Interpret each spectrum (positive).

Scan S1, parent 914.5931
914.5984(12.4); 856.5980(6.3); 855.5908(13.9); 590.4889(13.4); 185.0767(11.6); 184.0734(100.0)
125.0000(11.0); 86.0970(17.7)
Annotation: Losses from the precursor: C12H20O10 to 590.4889. By mass alone: 86.0970 C5H12N+. RT 7.3 min.

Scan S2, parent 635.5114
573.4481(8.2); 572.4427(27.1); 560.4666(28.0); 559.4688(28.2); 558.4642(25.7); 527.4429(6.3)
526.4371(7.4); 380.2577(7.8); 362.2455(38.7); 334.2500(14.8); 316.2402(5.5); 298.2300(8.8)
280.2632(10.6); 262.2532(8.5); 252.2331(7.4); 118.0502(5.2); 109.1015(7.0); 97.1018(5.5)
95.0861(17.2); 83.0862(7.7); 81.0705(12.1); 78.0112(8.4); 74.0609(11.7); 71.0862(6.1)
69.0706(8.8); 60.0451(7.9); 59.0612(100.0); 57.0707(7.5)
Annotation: Formula candidates: C34H72N2O6P+ 0.08. By mass alone: 118.0502 C4H8NO3+, 109.1015 C8H13+, 97.1018 C7H13+, 95.0861 C7H11+, 83.0862 C6H11+, 81.0705 C6H9+, 74.0609 C3H8NO+, 71.0862 C5H11+, 69.0706 C5H9+, 60.0451 C2H6NO+, 59.0612 C2H7N2+, 57.0707 C4H9+. RT 7.3 min.

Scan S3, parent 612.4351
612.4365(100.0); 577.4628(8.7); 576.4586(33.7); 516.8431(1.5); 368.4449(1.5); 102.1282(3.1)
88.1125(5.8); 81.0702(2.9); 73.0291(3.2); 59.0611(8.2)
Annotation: Losses from the precursor: HCl to 576.4586. By mass alone: 102.1282 C6H16N+, 88.1125 C5H14N+, 81.0702 C6H9+, 73.0291 C3H5O2+, 59.0611 C2H7N2+. RT 7.3 min.

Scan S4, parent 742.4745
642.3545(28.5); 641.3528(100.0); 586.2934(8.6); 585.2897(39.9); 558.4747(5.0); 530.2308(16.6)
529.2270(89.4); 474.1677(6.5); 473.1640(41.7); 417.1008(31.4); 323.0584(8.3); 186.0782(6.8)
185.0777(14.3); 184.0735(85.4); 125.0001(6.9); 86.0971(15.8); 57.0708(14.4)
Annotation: By mass alone: 86.0971 C5H12N+, 57.0708 C4H9+. RT 7.4 min.

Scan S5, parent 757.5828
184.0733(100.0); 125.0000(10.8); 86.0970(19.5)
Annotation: Formula candidates: C42H82N2O7P+ 0.31. By mass alone: 86.0970 C5H12N+. RT 7.5 min.

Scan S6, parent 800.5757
503.2968(7.7); 502.2940(35.4) [C25H45NO7P+]; 362.2776(11.6); 361.2739(100.0) [C23H37O3+]; 219.1747(8.1) [C15H23O+]; 203.1801(4.3) [C15H23+]
184.0736(28.5); 135.1169(4.4) [C10H15+]; 133.1017(9.7) [C10H13+]; 119.0860(11.2) [C9H11+]; 105.0705(11.4) [C8H9+]; 102.1284(25.1) [C6H16N+]
95.0861(15.6) [C7H11+]; 93.0704(10.1) [C7H9+]; 91.0548(15.5) [C7H7+]; 86.0970(8.0) [C5H12N+]; 81.0705(15.2) [C6H9+]; 79.0548(11.7) [C6H7+]
69.0708(8.9) [C5H9+]; 67.0550(17.3) [C5H7+]
Annotation: Best ion formula, uncertain: C44H83NO9P+. RT 7.5 min.

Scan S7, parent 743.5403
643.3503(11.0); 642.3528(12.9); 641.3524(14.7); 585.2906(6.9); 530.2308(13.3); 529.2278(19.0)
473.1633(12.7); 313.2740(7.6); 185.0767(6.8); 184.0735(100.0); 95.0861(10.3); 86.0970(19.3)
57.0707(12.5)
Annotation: By mass alone: 95.0861 C7H11+, 86.0970 C5H12N+, 57.0707 C4H9+. RT 7.5 min.

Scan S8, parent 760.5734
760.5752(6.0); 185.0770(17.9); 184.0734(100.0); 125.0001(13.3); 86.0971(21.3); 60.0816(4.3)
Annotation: Probably PC 34:2, C42H80NO8P, as [M+H]+. What was isolated is the M+2 isotope of that ion. RT 7.5 min.

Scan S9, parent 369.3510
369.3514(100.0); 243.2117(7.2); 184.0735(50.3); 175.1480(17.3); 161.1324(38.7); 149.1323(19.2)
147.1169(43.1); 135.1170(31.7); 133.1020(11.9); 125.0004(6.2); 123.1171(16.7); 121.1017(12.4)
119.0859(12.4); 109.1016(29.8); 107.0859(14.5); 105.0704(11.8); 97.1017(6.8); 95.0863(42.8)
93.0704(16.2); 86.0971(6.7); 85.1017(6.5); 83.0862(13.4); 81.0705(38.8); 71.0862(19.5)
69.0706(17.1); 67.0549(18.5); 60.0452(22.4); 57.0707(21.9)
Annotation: By mass alone: 161.1324 C12H17+, 149.1323 C11H17+, 147.1169 C11H15+, 135.1170 C10H15+, 133.1020 C10H13+, 123.1171 C9H15+, 121.1017 C9H13+, 119.0859 C9H11+, 109.1016 C8H13+, 107.0859 C8H11+, 105.0704 C8H9+, 97.1017 C7H13+, 95.0863 C7H11+, 93.0704 C7H9+, 86.0971 C5H12N+, 85.1017 C6H13+, 83.0862 C6H11+, 81.0705 C6H9+, 71.0862 C5H11+, 69.0706 C5H9+, 67.0549 C5H7+, 60.0452 C2H6NO+, 57.0707 C4H9+. RT 7.5 min.

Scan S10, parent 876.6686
184.0733(100.0); 125.0000(11.2) [C2H6O4P+]; 86.0970(20.2) [C5H12N+]
Annotation: Probably PC 40:1;O2, C48H94NO10P, as [M+H]+. RT 7.5 min.

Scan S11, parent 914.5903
856.5383(9.4); 820.5636(4.2) [C50H79NO6P+ loss of C2H6O4]; 784.5858(6.2); 184.0736(100.0); 125.0001(10.7) [C2H6O4P+]; 86.0971(18.2) [C5H12N+]
Annotation: A weak lead: PC 44:10;O2, C52H84NO10P, [M+H]+. RT 7.7 min.

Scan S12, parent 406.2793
365.0088(7.0); 259.1536(55.4) [C13H23O5+ loss of C7H17NO2]; 233.1395(7.9) [C11H21O5+ loss of C9H19NO2]; 185.0810(91.3) [C9H13O4+]; 184.0737(26.6); 132.0468(7.0)
129.0184(100.0) [C5H5O4+]; 81.0708(5.9) [C6H9+]; 71.0862(5.6) [C5H11+]; 69.0455(8.8); 59.0612(33.5)
Annotation: [M+NH4]+ of C20H36O7; a weak lead is CCCCCCOC(=O)C(O)(CC(=O)OCCCC)CC(=O)OCCCC or something close to it. Likely class: Carboxylic acids and derivatives. RT 7.7 min.
Chance of each structure for C20H36O7 [M+NH4]+: CCCCCCOC(=O)C(O)(CC(=O)OCCCC)CC(=O)OCCCC: 0.05 | tributyl 2-ethoxypropane-1,2,3-tricarboxylate, CCCCOC(=O)CC(CC(=O)OCCCC)(OCC)C(=O)OCCCC: 0.05 | other: 0.90

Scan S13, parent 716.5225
576.5071(28.7); 575.5037(100.0) [C37H67O4+ loss of C2H8NO4P]; 306.2777(4.2); 184.0735(24.3); 123.1171(5.5) [C9H15+]; 109.1016(13.3) [C8H13+]
97.1018(4.2) [C7H13+]; 95.0861(24.1) [C7H11+]; 93.0704(6.3) [C7H9+]; 85.1018(8.1) [C6H13+]; 83.0863(9.3) [C6H11+]; 81.0706(26.2) [C6H9+]
79.0550(5.0) [C6H7+]; 71.0863(13.2) [C5H11+]; 69.0706(8.2) [C5H9+]; 67.0550(21.6) [C5H7+]; 57.0707(11.3) [C4H9+]
Annotation: The ion is C39H75NO8P+. Likely class: Glycerophospholipids. A better scan would help confirm this. RT 7.8 min.

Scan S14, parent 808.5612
808.5726(5.6) [C42H83NO11P+ precursor]; 184.0734(100.0); 125.0001(11.1) [C2H6O4P+]; 86.0970(20.2) [C5H12N+]
Annotation: [M+H]+ of C42H82NO11P; a weak lead is CCCCCCCCCCCCCCCC(=O)OCC(COP(=O)([O-])OCC[N+](C)(C)C)OC(=O)CCCCCCCC1OOC(CCCCCCCC)O1 or something close to it. Likely class: Glycerophospholipids. RT 7.9 min.
Chance of each structure for C42H82NO11P [M+H]+: CCCCCCCCCCCCCCCC(=O)OCC(COP(=O)([O-])OCC[N+](C)(C)C)OC(=O)CCCCCCCC1OOC(CCCCCCCC)O1: 0.18 | other: 0.82

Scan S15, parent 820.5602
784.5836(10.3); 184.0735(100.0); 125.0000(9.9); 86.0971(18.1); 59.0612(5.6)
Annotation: Losses from the precursor: HCl to 784.5836. By mass alone: 86.0971 C5H12N+, 59.0612 C2H7N2+. RT 8.0 min.

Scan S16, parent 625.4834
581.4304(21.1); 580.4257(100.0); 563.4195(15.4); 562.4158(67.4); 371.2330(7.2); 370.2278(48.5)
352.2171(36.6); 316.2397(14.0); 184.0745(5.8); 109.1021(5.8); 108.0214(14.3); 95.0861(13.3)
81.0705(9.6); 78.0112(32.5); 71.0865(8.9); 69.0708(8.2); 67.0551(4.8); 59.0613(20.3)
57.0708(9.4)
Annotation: Losses from the precursor: C2H7N to 580.4257. By mass alone: 109.1021 C8H13+, 95.0861 C7H11+, 81.0705 C6H9+, 71.0865 C5H11+, 69.0708 C5H9+, 59.0613 C2H7N2+, 57.0708 C4H9+. RT 8.0 min.

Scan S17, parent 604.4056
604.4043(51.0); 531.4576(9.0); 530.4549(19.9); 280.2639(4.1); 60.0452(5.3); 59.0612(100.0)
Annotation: By mass alone: 60.0452 C2H6NO+, 59.0612 C2H7N2+. RT 8.0 min.

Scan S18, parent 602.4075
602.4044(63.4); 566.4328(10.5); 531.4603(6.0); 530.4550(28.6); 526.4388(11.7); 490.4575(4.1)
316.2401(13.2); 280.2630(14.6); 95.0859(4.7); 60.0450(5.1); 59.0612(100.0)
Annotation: Losses from the precursor: HCl to 566.4328. By mass alone: 60.0450 C2H6NO+, 59.0612 C2H7N2+. RT 8.0 min.

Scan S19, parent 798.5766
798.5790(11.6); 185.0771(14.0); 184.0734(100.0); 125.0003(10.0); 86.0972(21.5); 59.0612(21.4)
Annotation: By mass alone: 86.0972 C5H12N+, 59.0612 C2H7N2+. RT 8.1 min.

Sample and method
Sample origin: Homo sapiens
This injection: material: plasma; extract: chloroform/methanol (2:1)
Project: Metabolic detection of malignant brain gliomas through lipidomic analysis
